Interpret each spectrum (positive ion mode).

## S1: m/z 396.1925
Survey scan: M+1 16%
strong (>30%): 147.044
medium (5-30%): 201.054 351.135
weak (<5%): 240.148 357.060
Tentative composition C22H26N3O4+. Retention time: 184 s. CE 30.
Assigned peaks: 147.044 C9H7O2+ | 351.135 C20H19N2O4+

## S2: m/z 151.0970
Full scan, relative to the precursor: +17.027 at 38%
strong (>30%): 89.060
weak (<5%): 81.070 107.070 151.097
Ion C6H15O4+, likely [M+H]+ of C6H14O4; structure open. Retention time: 185 s. CE 30.
Assigned peaks: 89.060 C4H9O2+ | 151.097 precursor
Possible structures for C6H14O4 [M+H]+ (probability): 0.41 Triethylene glycol, OCCOCCOCCO | 0.59 not listed

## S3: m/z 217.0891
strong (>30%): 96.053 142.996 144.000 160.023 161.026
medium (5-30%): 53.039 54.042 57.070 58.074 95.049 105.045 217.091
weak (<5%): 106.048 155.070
Likely magnesium adduct ion: MgC4H16N3O4Na+. Retention time: 185 s. CE 30.

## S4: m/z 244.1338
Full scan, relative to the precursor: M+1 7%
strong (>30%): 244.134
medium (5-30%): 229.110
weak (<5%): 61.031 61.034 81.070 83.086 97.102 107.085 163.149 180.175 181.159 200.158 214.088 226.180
Ion C15H18NO2+, likely [M+H]+ of C15H17NO2; structure open. Retention time: 186 s. CE 30.
Assigned peaks: 81.070 C6H9+ | 83.086 C6H11+ | 97.102 C7H13+ | 107.085 C8H11+ | 229.110 C14H15NO2+• | 244.134 precursor
Possible structures for C15H17NO2 [M+H]+ (probability): 0.17 4-methoxy-N-(4-methoxyphenyl)-N-methylaniline, COc1ccc(N(C)c2ccc(OC)cc2)cc1 | 0.05 5,8-dimethoxy-1,2,3,4-tetrahydroacridine, COc1ccc(OC)c2nc3c(cc12)CCCC3 | 0.78 not listed

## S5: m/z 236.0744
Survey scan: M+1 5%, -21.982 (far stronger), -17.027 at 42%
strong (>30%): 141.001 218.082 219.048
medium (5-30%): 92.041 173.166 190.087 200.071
Likely Diphenylsulfone, O=S(=O)(c1ccccc1)c1ccccc1 (C12H10O2S, [M+NH4]+). Retention time: 186 s. CE 30.
Assigned peaks: 141.001 C6H5O2S+ (piece *S(=O)(=O)c1ccccc1) | 190.087 C11H12NO2+ | 200.071 C12H10NO2+ | 219.048 C12H11O2S+
Possible structures for C12H10O2S [M+NH4]+ (probability): 0.88 Diphenylsulfone, O=S(=O)(c1ccccc1)c1ccccc1 | 0.12 not listed

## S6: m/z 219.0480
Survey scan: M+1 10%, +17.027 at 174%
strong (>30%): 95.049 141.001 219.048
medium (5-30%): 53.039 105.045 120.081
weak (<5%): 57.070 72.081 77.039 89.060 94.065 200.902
Precursor loses C6H6 to 141.001. Formula candidates: C12H11O2S+ (score 0.94, explains 65%). Under C12H11O2S+: assigned ions: 141.001 C6H5O2S+, 95.049 C6H7O+, 53.039 C4H5+. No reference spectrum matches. Retention time: 187 s. CE 30.

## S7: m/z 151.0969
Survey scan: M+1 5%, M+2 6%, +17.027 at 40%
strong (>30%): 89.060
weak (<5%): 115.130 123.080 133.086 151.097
Likely Triethylene glycol, OCCOCCOCCO (C6H14O4, [M+H]+). Retention time: 189 s. CE 30.
Assigned peaks: 89.060 C4H9O2+ (piece *CCOCCO) | 151.097 precursor
Possible structures for C6H14O4 [M+H]+ (probability): 0.81 Triethylene glycol, OCCOCCOCCO | 0.19 not listed

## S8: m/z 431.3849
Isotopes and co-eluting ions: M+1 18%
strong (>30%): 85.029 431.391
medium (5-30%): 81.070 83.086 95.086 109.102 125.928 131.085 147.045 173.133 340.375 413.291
Fragments with one fitting formula: 173.133 C13H17+, 109.102 C8H13+, 95.086 C7H11+, 85.029 C4H5O2+, 83.086 C6H11+, 81.070 C6H9+. No formula scored well. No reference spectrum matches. Retention time: 189 s. CE 30.

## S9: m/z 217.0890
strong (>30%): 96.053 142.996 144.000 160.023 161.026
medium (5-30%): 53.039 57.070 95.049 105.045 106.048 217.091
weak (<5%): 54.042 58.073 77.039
Likely magnesium adduct ion: MgC4H16N3O4Na+. Retention time: 190 s. CE 30.

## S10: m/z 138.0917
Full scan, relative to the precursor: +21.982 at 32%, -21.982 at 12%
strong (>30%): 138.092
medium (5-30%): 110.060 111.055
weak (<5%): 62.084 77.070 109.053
Ion C8H12NO+, likely [M+H]+ of C8H11NO; structure open. Retention time: 190 s. CE 30.

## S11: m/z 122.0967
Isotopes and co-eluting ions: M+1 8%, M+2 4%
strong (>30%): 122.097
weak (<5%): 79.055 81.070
Ion formula C8H12N+; adduct and structure open. A better scan would help confirm this. Retention time: 191 s. CE 30.
Assigned peaks: 79.055 C6H7+ | 81.070 C6H9+ | 122.097 precursor

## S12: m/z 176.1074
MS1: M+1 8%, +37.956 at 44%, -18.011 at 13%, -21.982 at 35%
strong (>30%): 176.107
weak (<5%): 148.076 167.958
Ion C11H14NO+, likely [M+H]+ of C11H13NO; structure open. A better scan would help confirm this. Retention time: 192 s. CE 30.
Assigned peaks: 148.076 C9H10NO+ | 176.107 precursor

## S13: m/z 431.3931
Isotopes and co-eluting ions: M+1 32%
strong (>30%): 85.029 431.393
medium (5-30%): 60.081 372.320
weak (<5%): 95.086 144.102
Fragments with one fitting formula: 85.029 C4H5O2+, 60.081 C3H10N+. Possible markers: 85.029 (the acylcarnitine marker). No formula scored well. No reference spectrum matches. Retention time: 192 s. CE 30.

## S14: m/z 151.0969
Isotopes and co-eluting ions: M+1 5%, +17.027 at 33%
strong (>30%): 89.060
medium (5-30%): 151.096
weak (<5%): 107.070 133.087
Likely Triethylene glycol, OCCOCCOCCO (C6H14O4, [M+H]+). Retention time: 192 s. CE 30.
Assigned peaks: 89.060 C4H9O2+ (piece *CCOCCO) | 151.096 precursor
Possible structures for C6H14O4 [M+H]+ (probability): 0.81 Triethylene glycol, OCCOCCOCCO | 0.19 not listed

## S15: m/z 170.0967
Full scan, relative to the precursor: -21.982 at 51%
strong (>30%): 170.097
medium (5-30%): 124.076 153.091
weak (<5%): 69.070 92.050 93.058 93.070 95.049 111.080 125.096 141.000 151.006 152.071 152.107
Ion formula C12H12N+; adduct and structure open. Retention time: 192 s. CE 30.

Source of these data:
Species: Homo sapiens
Instrument: Thermo Q Exactive Plus Orbitrap
Time: time point 10
Material: jejunum lumen supernatant
Method: HILIC, positive mode
Sample: factor: Time point 10
Study: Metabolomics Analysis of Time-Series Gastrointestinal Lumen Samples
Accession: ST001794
